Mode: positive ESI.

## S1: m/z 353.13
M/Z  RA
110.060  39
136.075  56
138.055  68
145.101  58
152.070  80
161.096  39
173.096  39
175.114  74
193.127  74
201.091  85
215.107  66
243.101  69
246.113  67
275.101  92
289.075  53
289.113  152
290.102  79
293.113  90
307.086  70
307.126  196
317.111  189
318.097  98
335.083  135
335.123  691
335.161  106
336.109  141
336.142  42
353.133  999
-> Reads as calcium adduct ion (CaC16H26N2O2Cl+). This scan alone may not settle the call. (p = 0.69). Retention time: 1.9 min.

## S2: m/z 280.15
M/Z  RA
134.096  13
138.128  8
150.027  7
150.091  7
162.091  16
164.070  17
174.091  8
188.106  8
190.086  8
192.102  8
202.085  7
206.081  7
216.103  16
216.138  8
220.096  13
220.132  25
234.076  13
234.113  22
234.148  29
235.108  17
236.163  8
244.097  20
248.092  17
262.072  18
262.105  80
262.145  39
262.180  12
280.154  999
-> Fragments with one fitting formula: 138.128 C9H16N+. No confident formula. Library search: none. Retention time: 1.9 min.

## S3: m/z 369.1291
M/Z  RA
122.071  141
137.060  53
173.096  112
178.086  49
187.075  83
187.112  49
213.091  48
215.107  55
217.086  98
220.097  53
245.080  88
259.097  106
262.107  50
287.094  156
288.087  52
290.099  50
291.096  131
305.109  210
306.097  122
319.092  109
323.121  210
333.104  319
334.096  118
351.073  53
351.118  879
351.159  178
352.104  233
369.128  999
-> Fragments with one fitting formula: 137.060 C8H9O2+, 122.071 C6H8N3+. No confident formula. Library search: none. Retention time: 1.9 min.

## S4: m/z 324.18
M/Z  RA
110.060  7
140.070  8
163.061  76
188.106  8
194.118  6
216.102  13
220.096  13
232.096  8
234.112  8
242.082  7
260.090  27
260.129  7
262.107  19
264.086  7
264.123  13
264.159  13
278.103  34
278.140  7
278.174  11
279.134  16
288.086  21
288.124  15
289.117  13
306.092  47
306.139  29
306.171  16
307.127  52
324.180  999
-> Fragments with one fitting formula: 140.070 C7H10NO2+, 110.060 C6H8NO+. No confident formula. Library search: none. Retention time: 2.0 min.

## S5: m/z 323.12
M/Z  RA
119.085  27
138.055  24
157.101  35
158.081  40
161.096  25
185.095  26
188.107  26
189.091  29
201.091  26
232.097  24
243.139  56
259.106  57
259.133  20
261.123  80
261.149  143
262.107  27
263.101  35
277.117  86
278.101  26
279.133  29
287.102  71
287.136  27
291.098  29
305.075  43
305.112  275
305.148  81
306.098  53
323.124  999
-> Fragments with one fitting formula: 158.081 C7H12NO3+, 157.101 C12H13+, 138.055 C7H8NO2+, 119.085 C9H11+. No confident formula. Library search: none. Retention time: 1.8 min.

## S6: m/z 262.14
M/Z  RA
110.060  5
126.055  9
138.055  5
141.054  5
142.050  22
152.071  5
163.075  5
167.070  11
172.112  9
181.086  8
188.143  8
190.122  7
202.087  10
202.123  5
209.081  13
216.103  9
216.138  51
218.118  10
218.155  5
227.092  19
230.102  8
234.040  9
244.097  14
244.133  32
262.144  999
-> Fragments with one fitting formula: 152.071 C8H10NO2+, 142.050 C6H8NO3+, 141.054 C7H9O3+, 138.055 C7H8NO2+, 126.055 C6H8NO2+, 110.060 C6H8NO+. No confident formula. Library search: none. Retention time: 2.0 min.

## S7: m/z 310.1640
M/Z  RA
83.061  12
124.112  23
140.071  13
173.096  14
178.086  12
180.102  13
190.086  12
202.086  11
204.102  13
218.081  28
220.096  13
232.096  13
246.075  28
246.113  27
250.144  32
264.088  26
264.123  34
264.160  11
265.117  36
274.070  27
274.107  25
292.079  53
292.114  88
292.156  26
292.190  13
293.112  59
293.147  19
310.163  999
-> Fragments with one fitting formula: 140.071 C7H10NO2+, 124.112 C8H14N+, 83.061 C4H7N2+. No confident formula. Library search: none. Retention time: 1.8 min.

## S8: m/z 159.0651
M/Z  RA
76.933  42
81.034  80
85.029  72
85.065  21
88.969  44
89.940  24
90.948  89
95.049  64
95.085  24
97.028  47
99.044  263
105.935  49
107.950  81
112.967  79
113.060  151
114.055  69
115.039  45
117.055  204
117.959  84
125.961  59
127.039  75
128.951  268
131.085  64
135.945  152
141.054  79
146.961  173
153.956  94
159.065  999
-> Fragments with one fitting formula: 141.054 C7H9O3+, 127.039 C6H7O3+, 117.055 C5H9O3+, 115.039 C5H7O3+, 114.055 C5H8NO2+, 113.060 C6H9O2+, 99.044 C5H7O2+, 97.028 C5H5O2+, 95.049 C6H7O+, 85.065 C5H9O+, 85.029 C4H5O2+, 81.034 C5H5O+. No confident formula. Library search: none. Retention time: 1.8 min.

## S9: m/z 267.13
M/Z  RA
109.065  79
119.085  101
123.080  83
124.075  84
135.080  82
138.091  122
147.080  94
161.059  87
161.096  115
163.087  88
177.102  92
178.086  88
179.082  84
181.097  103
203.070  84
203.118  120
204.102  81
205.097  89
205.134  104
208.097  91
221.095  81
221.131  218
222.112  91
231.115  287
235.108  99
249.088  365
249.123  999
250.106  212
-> Reads as calcium adduct ion (CaC10H27O3S+). (p = 0.58). Retention time: 1.9 min.

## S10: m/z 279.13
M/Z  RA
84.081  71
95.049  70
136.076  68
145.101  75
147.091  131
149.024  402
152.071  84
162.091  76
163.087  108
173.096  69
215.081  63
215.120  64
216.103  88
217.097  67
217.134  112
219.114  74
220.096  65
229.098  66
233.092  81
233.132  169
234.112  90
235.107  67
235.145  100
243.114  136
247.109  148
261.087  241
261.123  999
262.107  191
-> Fragments with one fitting formula: 152.071 C8H10NO2+, 136.076 C8H10NO+, 95.049 C6H7O+, 84.081 C5H10N+. No confident formula. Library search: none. Retention time: 2.0 min.

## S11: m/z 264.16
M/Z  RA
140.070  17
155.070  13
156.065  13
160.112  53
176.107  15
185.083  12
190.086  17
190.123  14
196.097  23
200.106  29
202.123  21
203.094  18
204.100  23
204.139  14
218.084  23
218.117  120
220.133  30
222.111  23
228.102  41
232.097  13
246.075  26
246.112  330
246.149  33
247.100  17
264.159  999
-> Fragments with one fitting formula: 160.112 C11H14N+, 140.070 C7H10NO2+. No confident formula. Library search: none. Retention time: 2.0 min.

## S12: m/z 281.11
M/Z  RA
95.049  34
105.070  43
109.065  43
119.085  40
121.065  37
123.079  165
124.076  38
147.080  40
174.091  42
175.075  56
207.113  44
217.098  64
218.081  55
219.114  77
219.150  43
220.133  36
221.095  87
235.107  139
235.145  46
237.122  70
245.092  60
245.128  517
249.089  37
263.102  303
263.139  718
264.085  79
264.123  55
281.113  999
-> Fragments with one fitting formula: 124.076 C7H10NO+, 121.065 C8H9O+, 109.065 C7H9O+. No confident formula. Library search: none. Retention time: 1.9 min.

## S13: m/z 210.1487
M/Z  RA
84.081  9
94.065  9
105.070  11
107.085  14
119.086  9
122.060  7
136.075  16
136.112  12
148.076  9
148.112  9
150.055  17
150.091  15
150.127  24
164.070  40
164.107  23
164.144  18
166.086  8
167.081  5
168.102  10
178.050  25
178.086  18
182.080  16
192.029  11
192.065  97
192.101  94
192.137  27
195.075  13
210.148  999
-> Fragments with one fitting formula: 164.144 C11H18N+, 164.107 C10H14NO+, 150.127 C10H16N+, 150.091 C9H12NO+, 148.112 C10H14N+, 136.112 C9H14N+, 122.060 C7H8NO+, 119.086 C9H11+, 107.085 C8H11+, 105.070 C8H9+, 94.065 C6H8N+, 84.081 C5H10N+. No confident formula. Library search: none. Retention time: 1.9 min.

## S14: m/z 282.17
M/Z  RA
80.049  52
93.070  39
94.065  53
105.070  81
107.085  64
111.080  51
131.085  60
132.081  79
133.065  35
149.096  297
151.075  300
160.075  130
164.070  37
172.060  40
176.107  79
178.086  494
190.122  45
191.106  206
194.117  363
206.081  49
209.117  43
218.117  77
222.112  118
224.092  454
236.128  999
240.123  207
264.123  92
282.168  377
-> Fragments with one fitting formula: 149.096 C10H13O+, 132.081 C9H10N+, 131.085 C10H11+, 111.080 C7H11O+, 107.085 C8H11+, 105.070 C8H9+, 94.065 C6H8N+, 80.049 C5H6N+. No confident formula. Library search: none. Retention time: 1.9 min.

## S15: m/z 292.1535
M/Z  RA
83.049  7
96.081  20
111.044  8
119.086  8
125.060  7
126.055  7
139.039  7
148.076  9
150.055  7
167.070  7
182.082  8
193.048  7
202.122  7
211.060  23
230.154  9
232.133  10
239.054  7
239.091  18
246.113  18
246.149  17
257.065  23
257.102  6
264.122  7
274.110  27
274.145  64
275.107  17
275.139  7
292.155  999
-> Fragments with one fitting formula: 139.039 C7H7O3+, 126.055 C6H8NO2+, 125.060 C7H9O2+, 119.086 C9H11+, 111.044 C6H7O2+, 96.081 C6H10N+, 83.049 C5H7O+. No confident formula. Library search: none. Retention time: 1.8 min.

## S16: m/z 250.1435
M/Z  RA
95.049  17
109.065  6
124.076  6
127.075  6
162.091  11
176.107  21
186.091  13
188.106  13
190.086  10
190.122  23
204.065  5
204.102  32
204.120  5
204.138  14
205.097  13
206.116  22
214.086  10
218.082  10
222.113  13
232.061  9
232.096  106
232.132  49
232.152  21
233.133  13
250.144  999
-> Fragments with one fitting formula: 127.075 C7H11O2+, 124.076 C7H10NO+, 109.065 C7H9O+, 95.049 C6H7O+. No confident formula. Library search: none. Retention time: 2.0 min.

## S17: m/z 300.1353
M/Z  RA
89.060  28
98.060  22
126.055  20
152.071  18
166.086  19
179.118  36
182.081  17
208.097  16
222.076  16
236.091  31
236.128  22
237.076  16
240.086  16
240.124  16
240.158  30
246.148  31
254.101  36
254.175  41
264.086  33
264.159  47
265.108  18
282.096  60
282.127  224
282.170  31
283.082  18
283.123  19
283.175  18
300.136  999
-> Fragments with one fitting formula: 152.071 C8H10NO2+, 126.055 C6H8NO2+, 98.060 C5H8NO+, 89.060 C4H9O2+. No confident formula. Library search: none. Retention time: 2.0 min.

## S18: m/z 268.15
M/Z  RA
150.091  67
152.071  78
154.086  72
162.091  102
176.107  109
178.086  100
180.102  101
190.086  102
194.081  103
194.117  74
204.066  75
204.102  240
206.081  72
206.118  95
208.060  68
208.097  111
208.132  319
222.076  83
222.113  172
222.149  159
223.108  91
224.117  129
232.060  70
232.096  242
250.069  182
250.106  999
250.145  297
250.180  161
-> No confident formula. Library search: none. Retention time: 2.0 min.

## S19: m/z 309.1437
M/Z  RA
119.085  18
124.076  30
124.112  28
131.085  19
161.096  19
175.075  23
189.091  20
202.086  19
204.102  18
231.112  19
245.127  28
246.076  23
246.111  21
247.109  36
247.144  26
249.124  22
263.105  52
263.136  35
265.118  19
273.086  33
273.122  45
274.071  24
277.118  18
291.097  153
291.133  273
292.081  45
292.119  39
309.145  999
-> Fragments with one fitting formula: 131.085 C10H11+, 124.112 C8H14N+, 124.076 C7H10NO+, 119.085 C9H11+. No confident formula. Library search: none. Retention time: 2.0 min.
